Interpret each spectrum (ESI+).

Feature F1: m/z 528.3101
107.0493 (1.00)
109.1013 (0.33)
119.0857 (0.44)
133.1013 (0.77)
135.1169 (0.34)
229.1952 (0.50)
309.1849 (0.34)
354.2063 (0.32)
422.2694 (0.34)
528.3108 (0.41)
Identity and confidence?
Best ion formula, uncertain: C34H42NO4+. Estimated probability 0.77. It comes off at 7.7 min.
Assigned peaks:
- 528.3108: C34H42NO4+ (precursor)
- 422.2694: C27H36NO3+
- 354.2063: C22H28NO3+
- 309.1849: C21H25O2+
- 229.1952: C17H25+
- 135.1169: C10H15+
- 133.1013: C10H13+
- 119.0857: C9H11+
- 109.1013: C8H13+
- 107.0493: C7H7O+
Possible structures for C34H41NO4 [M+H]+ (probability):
- 0.14 C=CC(C)=CC1(C)C=C(C)C2C3CC(C)CC(C)C3C3Oc4ccc(cc4)CC4C(=O)NC(=O)C4C(=O)C1C32
- 0.10 C=CC(C)=CC1(C)C=C(C)C2C3CC(C)CC(C)C3C3Oc4ccc(cc4)CC4(O)C=C(C(=O)N4)C(=O)C1C32
- 0.08 Phomapyrrolidone B, CC1=CC2(C)C(=C(C)C3C4CC(C)CC(C)C4C4Oc5ccc(cc5)CC5C(O)=NC(=O)C5C(=O)C2C43)C1C
- 0.03 CC1=CC2(C)C(=C(C)C3C4CC(C)CC(C)C4C4Oc5ccc(cc5)CC5(O)C=C(C(=O)C2C43)C(O)=N5)C1C
- 0.65 other

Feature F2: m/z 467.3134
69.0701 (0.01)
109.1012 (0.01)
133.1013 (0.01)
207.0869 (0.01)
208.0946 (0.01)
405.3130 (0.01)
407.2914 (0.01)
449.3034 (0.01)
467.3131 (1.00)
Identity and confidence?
Likely formula C28H44O4 ([M+Na]+, ion C28H44NaO4+). This scan alone may not settle the call. Estimated probability 0.75. It comes off at 7.7 min.
Assigned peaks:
- 467.3131: C28H44NaO4+ (precursor)
- 449.3034: C28H42NaO3+
- 407.2914: C26H40NaO2+
- 405.3130: C27H42NaO+
- 133.1013: C10H13+
- 109.1012: C8H13+
- 69.0701: C5H9+

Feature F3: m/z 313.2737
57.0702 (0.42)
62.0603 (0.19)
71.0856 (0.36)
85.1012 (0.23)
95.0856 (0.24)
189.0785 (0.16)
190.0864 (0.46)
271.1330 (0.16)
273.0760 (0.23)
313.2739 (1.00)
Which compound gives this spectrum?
Ion formula C19H37O3+; adduct and structure open. Likely class: Glycerolipids. Estimated probability 1.00. It comes off at 7.8 min.
Assigned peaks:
- 313.2739: C19H37O3+ (precursor)
- 95.0856: C7H11+
- 85.1012: C6H13+
- 71.0856: C5H11+
- 57.0702: C4H9+

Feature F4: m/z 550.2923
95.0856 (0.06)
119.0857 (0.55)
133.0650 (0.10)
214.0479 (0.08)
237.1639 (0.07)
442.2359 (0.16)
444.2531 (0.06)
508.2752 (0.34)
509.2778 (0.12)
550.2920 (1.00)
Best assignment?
Best ion formula, uncertain: C34H41NNaO4+. This ion alone may not settle the call. Estimated probability 0.75. It comes off at 7.7 min.
Assigned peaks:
- 550.2920: C34H41NNaO4+ (precursor)
- 444.2531: C29H34NO3+
- 442.2359: C27H33NNaO3+
- 237.1639: C18H21+
- 214.0479: C10H9NNaO3+
- 133.0650: C9H9O+
- 119.0857: C9H11+
- 95.0856: C7H11+

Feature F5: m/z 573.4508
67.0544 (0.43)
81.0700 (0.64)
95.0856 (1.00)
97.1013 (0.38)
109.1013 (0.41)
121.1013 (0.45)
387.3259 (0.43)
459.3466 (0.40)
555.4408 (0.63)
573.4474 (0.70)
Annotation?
Ion formula C36H61O5+; adduct and structure open. This scan alone may not settle the call. Estimated probability 0.94. It comes off at 7.7 min.
Assigned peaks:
- 573.4474: C36H61O5+ (precursor)
- 555.4408: C36H59O4+
- 459.3466: C29H47O4+
- 387.3259: C26H43O2+
- 109.1013: C8H13+
- 97.1013: C7H13+
- 95.0856: C7H11+
- 81.0700: C6H9+
- 67.0544: C5H7+

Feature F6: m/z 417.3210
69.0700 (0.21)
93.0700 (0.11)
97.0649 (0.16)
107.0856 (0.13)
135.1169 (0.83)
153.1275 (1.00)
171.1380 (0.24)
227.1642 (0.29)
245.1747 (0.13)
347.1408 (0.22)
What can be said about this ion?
Likely formula C23H44O6 ([M+H]+, ion C23H45O6+). Estimated probability 0.85. It comes off at 7.7 min.
Assigned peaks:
- 245.1747: C13H25O4+
- 227.1642: C13H23O3+
- 171.1380: C10H19O2+
- 153.1275: C10H17O+
- 135.1169: C10H15+
- 107.0856: C8H11+
- 97.0649: C6H9O+
- 93.0700: C7H9+
- 69.0700: C5H9+
Possible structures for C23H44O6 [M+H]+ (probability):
- 0.21 bis(6-hydroxyhexyl) undecanedioate, O=C(CCCCCCCCCC(=O)OCCCCCCO)OCCCCCCO
- 0.11 bis(2-butoxyethyl) undecanedioate, CCCCOCCOC(=O)CCCCCCCCCC(=O)OCCOCCCC
- 0.07 CCCCCCC(O)CC=CCCCCCCCC(=O)OCC(CO)(CO)CO
- 0.61 other

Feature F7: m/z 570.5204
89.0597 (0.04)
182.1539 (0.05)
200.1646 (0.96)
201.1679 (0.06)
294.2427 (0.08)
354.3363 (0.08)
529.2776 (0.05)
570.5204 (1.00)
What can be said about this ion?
Best ion formula, uncertain: C33H68N3O4+. This ion alone may not settle the call. Estimated probability 0.63. It comes off at 7.7 min.
Assigned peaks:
- 570.5204: C33H68N3O4+ (precursor)
- 354.3363: C22H44NO2+
- 294.2427: C18H32NO2+
- 200.1646: C11H22NO2+
- 182.1539: C11H20NO+

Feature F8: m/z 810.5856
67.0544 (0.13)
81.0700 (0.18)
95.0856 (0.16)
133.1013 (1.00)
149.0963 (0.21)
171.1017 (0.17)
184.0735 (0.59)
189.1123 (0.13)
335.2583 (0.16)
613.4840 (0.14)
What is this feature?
Fragments with one fitting formula: 171.1017 C9H15O3+, 149.0963 C10H13O+, 133.1013 C10H13+, 95.0856 C7H11+, 81.0700 C6H9+, 67.0544 C5H7+. It comes off at 7.7 min.

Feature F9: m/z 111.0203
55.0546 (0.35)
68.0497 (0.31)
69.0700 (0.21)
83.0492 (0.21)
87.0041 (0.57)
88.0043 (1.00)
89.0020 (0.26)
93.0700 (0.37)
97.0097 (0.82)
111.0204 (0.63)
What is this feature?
Unassigned. It comes off at 7.8 min.

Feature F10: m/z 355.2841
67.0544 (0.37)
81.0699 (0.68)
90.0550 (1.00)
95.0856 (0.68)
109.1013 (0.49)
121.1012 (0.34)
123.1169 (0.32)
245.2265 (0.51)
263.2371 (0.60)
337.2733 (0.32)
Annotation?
Ion formula C21H39O4+; adduct and structure open. Estimated probability 1.00. It comes off at 7.8 min.
Assigned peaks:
- 337.2733: C21H37O3+
- 263.2371: C18H31O+
- 245.2265: C18H29+
- 123.1169: C9H15+
- 109.1013: C8H13+
- 95.0856: C7H11+
- 81.0699: C6H9+
- 67.0544: C5H7+

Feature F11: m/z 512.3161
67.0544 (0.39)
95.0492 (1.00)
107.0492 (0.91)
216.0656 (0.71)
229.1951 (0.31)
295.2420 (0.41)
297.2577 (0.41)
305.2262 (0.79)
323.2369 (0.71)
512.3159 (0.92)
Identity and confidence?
Likely formula C34H41NO3 ([M+H]+, ion C34H42NO3+). Estimated probability 0.74. It comes off at 7.8 min.
Assigned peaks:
- 512.3159: C34H42NO3+ (precursor)
- 323.2369: C23H31O+
- 305.2262: C23H29+
- 297.2577: C22H33+
- 295.2420: C22H31+
- 229.1951: C17H25+
- 216.0656: C12H10NO3+
- 107.0492: C7H7O+
- 95.0492: C6H7O+
- 67.0544: C5H7+

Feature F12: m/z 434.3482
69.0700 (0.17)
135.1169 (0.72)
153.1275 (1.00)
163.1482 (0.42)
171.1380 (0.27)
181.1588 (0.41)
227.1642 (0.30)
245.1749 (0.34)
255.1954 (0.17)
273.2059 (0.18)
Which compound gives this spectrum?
Best ion formula, uncertain: C23H48NO6+. It comes off at 7.7 min.
Assigned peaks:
- 273.2059: C15H29O4+
- 245.1749: C13H25O4+
- 227.1642: C13H23O3+
- 181.1588: C12H21O+
- 171.1380: C10H19O2+
- 163.1482: C12H19+
- 153.1275: C10H17O+
- 135.1169: C10H15+
- 69.0700: C5H9+

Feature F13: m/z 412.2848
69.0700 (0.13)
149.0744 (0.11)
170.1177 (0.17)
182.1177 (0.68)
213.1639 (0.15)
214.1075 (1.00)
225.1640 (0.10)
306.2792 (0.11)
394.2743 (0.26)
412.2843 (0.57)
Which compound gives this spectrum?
Ion formula C26H38NO3+; adduct and structure open. Estimated probability 0.99. It comes off at 7.8 min.
Assigned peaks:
- 412.2843: C26H38NO3+ (precursor)
- 394.2743: C26H36NO2+
- 225.1640: C17H21+
- 213.1639: C16H21+
- 182.1177: C10H16NO2+
- 170.1177: C9H16NO2+
- 69.0700: C5H9+

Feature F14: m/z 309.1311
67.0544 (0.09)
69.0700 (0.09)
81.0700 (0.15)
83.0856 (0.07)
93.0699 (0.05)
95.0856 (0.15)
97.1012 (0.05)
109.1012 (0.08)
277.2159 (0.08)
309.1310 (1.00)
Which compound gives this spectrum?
Likely formula C14H22O6 ([M+Na]+, ion C14H22NaO6+). Estimated probability 0.76. It comes off at 7.9 min.
Assigned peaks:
- 309.1310: C14H22NaO6+ (precursor)
- 109.1012: C8H13+
- 97.1012: C7H13+
- 95.0856: C7H11+
- 93.0699: C7H9+
- 83.0856: C6H11+
- 81.0700: C6H9+
- 69.0700: C5H9+
- 67.0544: C5H7+

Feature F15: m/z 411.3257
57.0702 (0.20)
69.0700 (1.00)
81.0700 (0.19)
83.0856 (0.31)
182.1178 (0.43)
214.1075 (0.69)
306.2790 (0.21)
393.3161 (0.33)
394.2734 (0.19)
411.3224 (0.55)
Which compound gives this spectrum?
Precursor loses H2O to 393.3161. Fragments with one fitting formula: 83.0856 C6H11+, 81.0700 C6H9+, 69.0700 C5H9+, 57.0702 C4H9+. It comes off at 7.8 min.

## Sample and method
Species: Alternaria
Acquired on: Q Exactive
Study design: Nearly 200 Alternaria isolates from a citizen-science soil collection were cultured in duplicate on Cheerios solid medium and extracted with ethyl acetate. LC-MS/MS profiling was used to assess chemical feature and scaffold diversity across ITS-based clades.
Sample metadata: method: C18 reverse phase, positive ESI, Q Exactive; extract: ethyl acetate; material: fungal culture extract; time: 3 weeks
Study: Chemical and Genetic Fungal Diversity
